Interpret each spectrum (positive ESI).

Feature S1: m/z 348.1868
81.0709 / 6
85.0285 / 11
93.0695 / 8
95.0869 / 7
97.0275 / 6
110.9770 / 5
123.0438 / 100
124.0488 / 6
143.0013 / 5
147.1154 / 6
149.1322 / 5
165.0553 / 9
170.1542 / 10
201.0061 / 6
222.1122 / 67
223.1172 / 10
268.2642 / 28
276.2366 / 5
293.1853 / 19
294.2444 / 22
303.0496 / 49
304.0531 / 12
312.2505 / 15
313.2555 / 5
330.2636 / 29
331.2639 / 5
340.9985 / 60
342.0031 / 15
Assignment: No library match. No formula scored well. Small ions: 93.0695 C7H9+, 85.0285 C4H5O2+. Retention time: 227 s.

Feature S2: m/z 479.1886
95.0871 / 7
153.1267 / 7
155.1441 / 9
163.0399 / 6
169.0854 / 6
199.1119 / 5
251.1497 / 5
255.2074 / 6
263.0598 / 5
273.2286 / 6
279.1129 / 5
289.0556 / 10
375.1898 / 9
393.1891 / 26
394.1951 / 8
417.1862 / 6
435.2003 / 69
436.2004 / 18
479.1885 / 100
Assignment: Likely formula C22H32O10 ([M+Na]+, ion C22H32NaO10+). This scan alone may not settle the call. Retention time: 255 s.
Peak assignments: 153.1267 C10H17O+; 155.1441 C10H19O+; 163.0399 C9H7O3+; 169.0854 C9H13O3+; 199.1119 C14H15O+; 251.1497 C11H23O6+; 289.0556 C11H13O9+; 393.1891 C19H30NaO7+ (loss of C3H2O3); 435.2003 C21H32NaO8+ (loss of CO2); 479.1885 C22H32NaO10+ (precursor)
Chance of each structure for C22H32O10 [M+Na]+: 0.14 CC1=CC(=O)CC(C)(C)C1C=CC(C)OC1OC(COC(=O)CC(=O)O)C(O)C(O)C1O (in silico); 0.86 something else

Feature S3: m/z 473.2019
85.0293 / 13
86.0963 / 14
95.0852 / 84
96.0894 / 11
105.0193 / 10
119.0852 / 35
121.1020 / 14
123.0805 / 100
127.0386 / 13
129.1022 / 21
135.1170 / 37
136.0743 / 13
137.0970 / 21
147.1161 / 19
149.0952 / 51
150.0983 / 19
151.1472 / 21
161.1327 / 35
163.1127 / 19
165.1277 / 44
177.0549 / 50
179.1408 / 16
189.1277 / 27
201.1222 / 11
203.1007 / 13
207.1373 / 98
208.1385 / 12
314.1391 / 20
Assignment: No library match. No formula scored well. Mass differences fit C12H20O10 to 149.0952. Small ions: 165.1277 C11H17O+, 161.1327 C12H17+, 135.1170 C10H15+, 129.1022 C6H13N2O+, 123.0805 C8H11O+, 119.0852 C9H11+, 95.0852 C7H11+, 86.0963 C5H12N+. Retention time: 223 s.

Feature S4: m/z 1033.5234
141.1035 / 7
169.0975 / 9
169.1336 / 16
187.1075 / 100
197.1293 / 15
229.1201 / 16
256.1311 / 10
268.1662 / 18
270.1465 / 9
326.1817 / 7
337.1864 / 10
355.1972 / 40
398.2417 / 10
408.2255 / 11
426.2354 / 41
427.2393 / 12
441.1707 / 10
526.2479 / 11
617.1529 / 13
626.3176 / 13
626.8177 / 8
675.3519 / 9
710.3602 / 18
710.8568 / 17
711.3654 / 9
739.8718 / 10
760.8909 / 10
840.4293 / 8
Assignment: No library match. No formula scored well. Small ions: 169.1336 C9H17N2O+, 169.0975 C8H13N2O2+. Retention time: 238 s.

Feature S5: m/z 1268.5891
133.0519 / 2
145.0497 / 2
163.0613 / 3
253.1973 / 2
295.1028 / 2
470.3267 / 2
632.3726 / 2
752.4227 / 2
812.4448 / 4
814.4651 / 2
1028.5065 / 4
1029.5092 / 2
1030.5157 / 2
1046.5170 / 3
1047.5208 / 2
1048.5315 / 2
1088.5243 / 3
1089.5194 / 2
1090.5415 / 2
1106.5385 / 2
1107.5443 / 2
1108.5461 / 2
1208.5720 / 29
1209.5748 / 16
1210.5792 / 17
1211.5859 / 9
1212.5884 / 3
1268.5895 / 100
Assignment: Likely formula C58H93NO29 ([M+H]+, ion C58H94NO29+). Retention time: 242 s.
Peak assignments: 145.0497 C6H9O4+; 295.1028 C11H19O9+; 470.3267 C29H44NO4+; 752.4227 C39H62NO13+; 812.4448 C41H66NO15+; 814.4651 C34H72NO20+; 1028.5065 C50H78NO21+; 1029.5092 C47H81O24+; 1046.5170 C50H80NO22+; 1047.5208 C47H83O25+; 1048.5315 C50H82NO22+; 1089.5194 C45H85O29+; 1090.5415 C52H84NO23+; 1106.5385 C52H84NO24+; 1107.5443 C49H87O27+; 1208.5720 C56H90NO27+ (loss of C2H4O2); 1209.5748 C56H91NO27+•; 1268.5895 C58H94NO29+ (precursor)

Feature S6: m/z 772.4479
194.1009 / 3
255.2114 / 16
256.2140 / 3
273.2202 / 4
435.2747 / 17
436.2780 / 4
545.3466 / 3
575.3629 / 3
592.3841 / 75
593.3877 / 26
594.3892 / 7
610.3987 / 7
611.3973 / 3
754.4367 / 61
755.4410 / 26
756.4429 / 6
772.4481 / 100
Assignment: Likely formula C39H65NO14 ([M+H]+, ion C39H66NO14+). Likely class: Steroids and steroid derivatives. Retention time: 221 s.
Peak assignments: 255.2114 C19H27+; 435.2747 C25H39O6+; 545.3466 C32H49O7+; 592.3841 C33H54NO8+; 611.3973 C37H55O7+; 754.4367 C39H64NO13+ (loss of H2O); 772.4481 C39H66NO14+ (precursor)

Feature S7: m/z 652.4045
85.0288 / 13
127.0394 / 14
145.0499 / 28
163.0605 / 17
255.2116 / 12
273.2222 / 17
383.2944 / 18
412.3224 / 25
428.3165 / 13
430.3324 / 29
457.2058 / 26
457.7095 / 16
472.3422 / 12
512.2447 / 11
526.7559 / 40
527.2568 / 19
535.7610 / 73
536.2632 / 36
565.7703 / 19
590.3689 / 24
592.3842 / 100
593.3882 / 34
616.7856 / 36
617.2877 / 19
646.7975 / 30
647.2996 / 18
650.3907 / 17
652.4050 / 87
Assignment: Likely formula C35H57NO10 ([M+H]+, ion C35H58NO10+). Likely class: Steroids and steroid derivatives. This scan alone may not settle the call. Retention time: 243 s.
Peak assignments: 85.0288 C4H5O2+; 127.0394 C6H7O3+; 145.0499 C6H9O4+; 163.0605 C6H11O5+; 255.2116 C19H27+; 273.2222 C19H29O+; 383.2944 C26H39O2+; 412.3224 C27H42NO2+; 428.3165 C27H42NO3+; 430.3324 C27H44NO3+; 457.2058 C22H33O10+; 472.3422 C29H46NO4+; 536.2632 C28H40O10+•; 590.3689 C33H52NO8+ (loss of C2H6O2); 592.3842 C33H54NO8+ (loss of C2H4O2); 652.4050 C35H58NO10+ (precursor)
Chance of each structure for C35H57NO10 [M+H]+: 0.12 CC(=O)OC1CC(CO)CNC12OC1CC3C4CCC5CC(OC6OC(CO)C(O)C(O)C6O)CCC5(C)C4CCC3(C)C1C2C (in silico); 0.88 something else

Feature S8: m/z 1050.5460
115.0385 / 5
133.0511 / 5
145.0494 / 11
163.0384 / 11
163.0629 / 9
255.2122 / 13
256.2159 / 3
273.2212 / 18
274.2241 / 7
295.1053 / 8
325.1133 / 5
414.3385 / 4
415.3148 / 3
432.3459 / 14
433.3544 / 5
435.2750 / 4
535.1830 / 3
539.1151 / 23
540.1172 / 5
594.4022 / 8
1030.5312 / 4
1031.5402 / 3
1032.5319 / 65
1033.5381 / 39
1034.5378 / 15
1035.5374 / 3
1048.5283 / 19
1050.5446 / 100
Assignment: Composition C50H84NO22+; not identified further. This scan alone may not settle the call. Retention time: 249 s.

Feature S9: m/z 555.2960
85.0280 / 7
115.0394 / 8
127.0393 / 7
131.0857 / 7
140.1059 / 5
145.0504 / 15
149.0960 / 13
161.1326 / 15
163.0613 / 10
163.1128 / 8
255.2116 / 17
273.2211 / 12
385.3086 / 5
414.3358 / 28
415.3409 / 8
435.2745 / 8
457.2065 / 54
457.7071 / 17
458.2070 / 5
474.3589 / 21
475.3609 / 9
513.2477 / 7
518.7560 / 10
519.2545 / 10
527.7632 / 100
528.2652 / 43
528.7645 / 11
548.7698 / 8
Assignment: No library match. No formula scored well. Small ions: 161.1326 C12H17+, 149.0960 C10H13O+, 131.0857 C10H11+, 127.0393 C6H7O3+, 115.0394 C5H7O3+, 85.0280 C4H5O2+. Retention time: 261 s.

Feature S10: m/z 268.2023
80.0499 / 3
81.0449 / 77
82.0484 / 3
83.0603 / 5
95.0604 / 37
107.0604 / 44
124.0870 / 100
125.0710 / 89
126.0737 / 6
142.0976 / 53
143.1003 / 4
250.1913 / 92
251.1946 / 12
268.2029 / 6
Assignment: [M+H]+ of C14H25N3O2; best candidate, uncertain: CCCCCCCC(=O)NC(CO)Cc1cnc[nH]1. Likely class: Fatty Acyls. Retention time: 232 s.
Peak assignments: 81.0449 C4H5N2+; 83.0603 C4H7N2+; 95.0604 C5H7N2+; 107.0604 C6H7N2+; 124.0870 C6H10N3+; 125.0710 C6H9N2O+; 142.0976 C6H12N3O+; 250.1913 C14H24N3O+ (loss of H2O); 268.2029 C14H26N3O2+ (precursor)
Chance of each structure for C14H25N3O2 [M+H]+: 0.64 CCCCCCCC(=O)NC(CO)Cc1cnc[nH]1; 0.36 something else

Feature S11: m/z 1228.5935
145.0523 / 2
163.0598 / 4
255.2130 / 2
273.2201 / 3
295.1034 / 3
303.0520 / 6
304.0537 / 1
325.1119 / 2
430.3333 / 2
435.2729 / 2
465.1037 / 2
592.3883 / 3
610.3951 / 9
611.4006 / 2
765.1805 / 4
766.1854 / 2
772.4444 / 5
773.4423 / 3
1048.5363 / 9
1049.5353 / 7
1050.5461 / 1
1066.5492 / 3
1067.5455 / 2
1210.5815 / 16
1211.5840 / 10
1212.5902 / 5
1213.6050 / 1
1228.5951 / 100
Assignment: Likely formula C56H93NO28 ([M+H]+, ion C56H94NO28+). Likely class: Steroids and steroid derivatives. Retention time: 222 s.
Peak assignments: 145.0523 C9H7NO+•; 163.0598 C6H11O5+; 295.1034 C11H19O9+; 325.1119 C12H21O10+; 430.3333 C27H44NO3+; 435.2729 C25H39O6+; 465.1037 C21H21O12+; 765.1805 C23H41O28+; 1210.5815 C56H92NO27+ (loss of H2O); 1228.5951 C56H94NO28+ (precursor)
Chance of each structure for C56H93NO28 [M+H]+: 0.07 CC1C2NCC(COC3OC(CO)C(O)C(O)C3O)CC2(O)OC2CC3C4CCC5CC(OC6OC(CO)C(OC7OC(CO)C(O)C(OC8OCC(O)C(O)C8O)C7OC7OC(CO)C(O)C(O)C7O)C(O)C6O)CCC5(C)C4CCC3(C)C21; 0.03 CC1C2C(CC3C4CCC5CC(OC6OC(CO)C(OC7OC(CO)C(O)C(OC8OCC(O)C(O)C8O)C7OC7OC(CO)C(O)C(O)C7O)C(O)C6O)CCC5(C)C4CCC32C)OC12NCC(COC1OC(CO)C(O)C(O)C1O)CC2O (in silico); 0.90 something else

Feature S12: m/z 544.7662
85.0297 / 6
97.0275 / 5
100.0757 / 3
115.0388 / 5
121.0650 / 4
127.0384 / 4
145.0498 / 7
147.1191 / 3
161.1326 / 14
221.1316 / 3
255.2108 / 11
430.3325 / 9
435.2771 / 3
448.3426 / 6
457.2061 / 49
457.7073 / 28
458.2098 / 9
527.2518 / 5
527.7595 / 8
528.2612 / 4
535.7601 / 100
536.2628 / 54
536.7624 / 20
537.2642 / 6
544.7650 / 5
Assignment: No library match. No formula scored well. Small ions: 161.1326 C12H17+, 145.0498 C6H9O4+. Retention time: 250 s.

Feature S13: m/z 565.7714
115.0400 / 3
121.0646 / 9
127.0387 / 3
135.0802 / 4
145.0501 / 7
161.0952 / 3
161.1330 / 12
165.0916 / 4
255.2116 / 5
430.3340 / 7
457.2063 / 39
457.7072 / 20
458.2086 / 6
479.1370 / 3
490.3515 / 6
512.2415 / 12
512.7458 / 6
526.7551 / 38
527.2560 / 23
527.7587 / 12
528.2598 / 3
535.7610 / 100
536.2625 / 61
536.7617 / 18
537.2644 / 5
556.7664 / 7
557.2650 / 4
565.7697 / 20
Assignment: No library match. No formula scored well. Mass differences fit CH2O to 535.7610. Small ions: 161.1330 C12H17+. Retention time: 256 s.

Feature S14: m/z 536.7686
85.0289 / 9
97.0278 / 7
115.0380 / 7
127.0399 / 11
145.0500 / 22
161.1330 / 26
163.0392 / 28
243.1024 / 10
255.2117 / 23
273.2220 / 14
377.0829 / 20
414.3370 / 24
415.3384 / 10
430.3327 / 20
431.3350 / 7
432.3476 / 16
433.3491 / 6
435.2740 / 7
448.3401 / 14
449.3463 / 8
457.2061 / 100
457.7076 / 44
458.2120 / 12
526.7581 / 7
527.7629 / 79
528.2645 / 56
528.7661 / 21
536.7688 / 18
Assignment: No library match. No formula scored well. Small ions: 161.1330 C12H17+, 85.0289 C4H5O2+. Retention time: 248 s.

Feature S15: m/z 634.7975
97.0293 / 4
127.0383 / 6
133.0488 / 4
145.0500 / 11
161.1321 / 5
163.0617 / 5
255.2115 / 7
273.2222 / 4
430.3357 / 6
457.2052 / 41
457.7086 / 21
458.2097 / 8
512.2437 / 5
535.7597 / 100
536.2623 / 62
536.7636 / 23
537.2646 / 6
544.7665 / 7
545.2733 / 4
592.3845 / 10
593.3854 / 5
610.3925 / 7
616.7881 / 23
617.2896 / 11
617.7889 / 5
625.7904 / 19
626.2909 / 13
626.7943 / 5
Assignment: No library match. No formula scored well. Mass differences fit H2O to 616.7881. Small ions: 161.1321 C12H17+. Retention time: 233 s.

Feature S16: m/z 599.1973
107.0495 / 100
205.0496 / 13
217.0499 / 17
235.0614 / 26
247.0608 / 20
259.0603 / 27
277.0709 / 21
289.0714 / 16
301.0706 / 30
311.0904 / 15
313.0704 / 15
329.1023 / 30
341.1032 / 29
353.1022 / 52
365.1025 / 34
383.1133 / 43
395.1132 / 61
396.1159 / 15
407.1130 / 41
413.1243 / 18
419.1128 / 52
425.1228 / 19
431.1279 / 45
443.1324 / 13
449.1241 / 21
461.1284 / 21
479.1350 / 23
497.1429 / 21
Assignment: Likely Phloretin + C-Hex, C-Hex, O=C(CCc1ccc(O)cc1)c1c(O)c(C2OC(CO)C(O)C(O)C2O)c(O)c(C2OC(CO)C(O)C(O)C2O)c1O (C27H34O15, [M+H]+). Likely class: Linear 1,3-diarylpropanoids. Retention time: 229 s.
Peak assignments: 107.0495 C7H7O+ hydroxybenzyl; 205.0496 C11H9O4+; 217.0499 C12H9O4+; 247.0608 C13H11O5+; 259.0603 C14H11O5+; 277.0709 C14H13O6+; 289.0714 C15H13O6+; 301.0706 C16H13O6+; 311.0904 C18H15O5+; 313.0704 C17H13O6+; 329.1023 C18H17O6+; 341.1032 C19H17O6+; 419.1128 C24H19O7+; 449.1241 C25H21O8+; 461.1284 C19H25O13+; 479.1350 C26H23O9+; 497.1429 C26H25O10+
Chance of each structure for C27H34O15 [M+H]+: 0.76 Phloretin + C-Hex, C-Hex, O=C(CCc1ccc(O)cc1)c1c(O)c(C2OC(CO)C(O)C(O)C2O)c(O)c(C2OC(CO)C(O)C(O)C2O)c1O; 0.04 O=C(CCc1cc(C2OC(CO)C(O)C(O)C2O)c(O)c(C2OC(CO)C(O)C(O)C2O)c1)c1c(O)cc(O)cc1O; 0.20 something else

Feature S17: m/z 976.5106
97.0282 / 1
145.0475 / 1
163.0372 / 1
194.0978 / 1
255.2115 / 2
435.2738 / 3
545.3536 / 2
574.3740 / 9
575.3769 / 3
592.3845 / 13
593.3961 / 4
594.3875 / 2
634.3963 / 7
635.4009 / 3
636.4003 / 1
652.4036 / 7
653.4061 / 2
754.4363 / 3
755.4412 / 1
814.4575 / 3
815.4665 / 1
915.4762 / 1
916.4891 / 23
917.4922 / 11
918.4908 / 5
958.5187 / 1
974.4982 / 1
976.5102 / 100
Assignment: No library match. No formula scored well. Mass differences fit C2H4O2 to 916.4891, C6H10O5 to 814.4575, C12H20O10 to 652.4036. Retention time: 241 s.

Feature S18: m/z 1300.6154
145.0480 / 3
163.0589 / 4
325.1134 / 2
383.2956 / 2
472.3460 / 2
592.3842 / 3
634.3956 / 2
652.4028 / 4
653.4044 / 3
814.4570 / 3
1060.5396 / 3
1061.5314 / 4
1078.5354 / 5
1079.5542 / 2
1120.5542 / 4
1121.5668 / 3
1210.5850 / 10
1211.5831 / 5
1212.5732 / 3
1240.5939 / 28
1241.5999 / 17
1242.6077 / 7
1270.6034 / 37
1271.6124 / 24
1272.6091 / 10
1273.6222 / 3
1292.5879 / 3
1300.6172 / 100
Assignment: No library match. No formula scored well. Mass differences fit CH2O to 1270.6034, C2H4O2 to 1240.5939, C6H12O6 to 1120.5542. Retention time: 243 s.

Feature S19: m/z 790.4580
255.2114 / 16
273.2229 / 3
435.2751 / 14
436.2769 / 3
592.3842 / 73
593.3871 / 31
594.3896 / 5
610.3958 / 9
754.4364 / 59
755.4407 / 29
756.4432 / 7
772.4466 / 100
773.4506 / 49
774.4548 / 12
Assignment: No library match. No formula scored well. Mass differences fit H2O to 772.4466, 2 H2O to 754.4364. Retention time: 233 s.

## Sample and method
Source given for the study: Homo sapiens
MS platform: maXis
Preparation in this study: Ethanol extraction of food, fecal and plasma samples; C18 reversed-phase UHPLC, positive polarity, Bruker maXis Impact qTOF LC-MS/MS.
Material: tomatoes.A
Extract: ethanol
Method: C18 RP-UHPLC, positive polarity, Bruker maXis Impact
Data set: CIAO C18-LC-MS/MS Positive Polarity
